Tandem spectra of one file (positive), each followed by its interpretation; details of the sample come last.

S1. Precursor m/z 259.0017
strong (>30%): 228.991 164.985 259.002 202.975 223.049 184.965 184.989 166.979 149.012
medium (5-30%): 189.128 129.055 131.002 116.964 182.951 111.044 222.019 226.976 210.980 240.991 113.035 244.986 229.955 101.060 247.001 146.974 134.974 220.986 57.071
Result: Reads as iron adduct ion (FeC7H11N2O5+). RT = 102 s

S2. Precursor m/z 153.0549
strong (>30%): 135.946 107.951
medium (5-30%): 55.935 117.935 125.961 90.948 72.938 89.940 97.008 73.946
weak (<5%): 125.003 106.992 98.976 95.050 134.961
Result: Composition C8H9O3+; not identified further. Another ion of the same compound would help confirm this. Some main peaks are unassigned, so the spectrum may be mixed. RT = 103 s

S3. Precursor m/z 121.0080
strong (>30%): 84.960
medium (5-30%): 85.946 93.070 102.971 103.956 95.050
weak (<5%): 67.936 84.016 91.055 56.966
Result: No confident match or formula. RT = 104 s

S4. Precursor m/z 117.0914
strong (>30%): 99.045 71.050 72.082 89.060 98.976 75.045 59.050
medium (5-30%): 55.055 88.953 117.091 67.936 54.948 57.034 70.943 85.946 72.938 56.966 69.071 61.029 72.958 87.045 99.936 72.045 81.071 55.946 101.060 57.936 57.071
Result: Ion C6H13O2+, likely [M+H]+ of C6H12O2; structure open. RT = 105 s

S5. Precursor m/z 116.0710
strong (>30%): 70.066 [C4H8N+] 116.071 [C5H10NO2+ precursor]
medium (5-30%): 70.074 99.045 [C5H7O2+] 71.050 [C4H7O+] 74.938 88.076 [C4H10NO+] 98.976 55.055 [C4H7+] 69.071 89.060 [C4H9O2+] 88.953 59.050 [C3H7O+] 56.966 93.037 75.027 98.069 75.045 [C3H7O2+]
weak (<5%): 70.943 57.034 [C3H5O+] 54.948 56.059 72.938 74.024 57.936 84.016
Result: Ion C5H10NO2+, likely [M+H]+ of C5H9NO2; structure open. RT = 105 s

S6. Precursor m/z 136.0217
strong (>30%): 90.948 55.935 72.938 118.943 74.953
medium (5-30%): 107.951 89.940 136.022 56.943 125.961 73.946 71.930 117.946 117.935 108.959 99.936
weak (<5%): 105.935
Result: Reads as inorganic or metal-containing ion. RT = 105 s

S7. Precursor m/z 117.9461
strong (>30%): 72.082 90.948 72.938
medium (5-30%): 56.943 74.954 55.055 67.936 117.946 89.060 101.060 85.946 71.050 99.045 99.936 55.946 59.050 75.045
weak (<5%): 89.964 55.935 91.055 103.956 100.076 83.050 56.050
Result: No confident match or formula. RT = 105 s

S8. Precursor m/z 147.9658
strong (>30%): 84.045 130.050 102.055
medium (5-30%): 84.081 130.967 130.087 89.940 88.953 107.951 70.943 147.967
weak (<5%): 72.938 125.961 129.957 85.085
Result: No confident match or formula. RT = 105 s

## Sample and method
Source: Mus musculus
Instrument: Q-Exactive
Study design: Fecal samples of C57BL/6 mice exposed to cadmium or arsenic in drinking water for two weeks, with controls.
This injection: method: nanoLC Q-Exactive positive DDA; material: feces; medium: drinking water; time: 2 weeks exposure; strain: C57BL/6
Project: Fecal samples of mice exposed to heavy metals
